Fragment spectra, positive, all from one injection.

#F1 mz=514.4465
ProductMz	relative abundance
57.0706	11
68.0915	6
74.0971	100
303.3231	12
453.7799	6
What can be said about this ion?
Ion formula probably C30H60NO5+. (p = 0.69). Retention time: 11.2 min.
Peak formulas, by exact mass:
  m/z 74.0971 C4H12N+
  m/z 57.0706 C4H9+

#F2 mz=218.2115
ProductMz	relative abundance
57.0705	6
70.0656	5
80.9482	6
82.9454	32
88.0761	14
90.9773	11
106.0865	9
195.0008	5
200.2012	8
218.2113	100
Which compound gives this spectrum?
Composition C12H28NO2+; not identified further. Retention time: 14.0 min.

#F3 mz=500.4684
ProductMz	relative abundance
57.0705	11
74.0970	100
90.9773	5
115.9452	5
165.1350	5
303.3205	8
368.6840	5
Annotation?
Low-mass fragments fit 74.0970 C4H12N+. Tentative formulas, best first: C30H62NO4+ (40% of fragment height). Retention time: 12.3 min.

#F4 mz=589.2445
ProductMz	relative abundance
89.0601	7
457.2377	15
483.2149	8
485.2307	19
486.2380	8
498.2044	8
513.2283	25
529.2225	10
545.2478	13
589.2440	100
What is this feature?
Low-mass fragments fit 89.0601 C4H9O2+. Possible markers: 89.0601 (polyethylene glycol unit). Retention time: 11.2 min.

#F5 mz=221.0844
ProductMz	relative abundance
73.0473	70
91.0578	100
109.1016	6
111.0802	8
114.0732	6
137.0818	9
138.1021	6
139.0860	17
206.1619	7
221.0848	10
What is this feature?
Reads as metal adduct ion. (p = 0.97). Retention time: 14.0 min.

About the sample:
Source given for the study: environmental samples
Acquired on: Q Exactive HF
Preparation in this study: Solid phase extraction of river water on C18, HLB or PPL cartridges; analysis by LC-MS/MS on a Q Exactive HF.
Study design: Comparison of three solid phase extraction sorbents (C18, HLB, PPL) for extracting dissolved organic matter from river water for non-targeted LC-MS/MS. Two water types (RH2O and aH2O) were extracted with each sorbent, alongside blanks and a QC mix.
Material: river water dissolved organic matter
Extract: C18 solid phase extraction
Dataset: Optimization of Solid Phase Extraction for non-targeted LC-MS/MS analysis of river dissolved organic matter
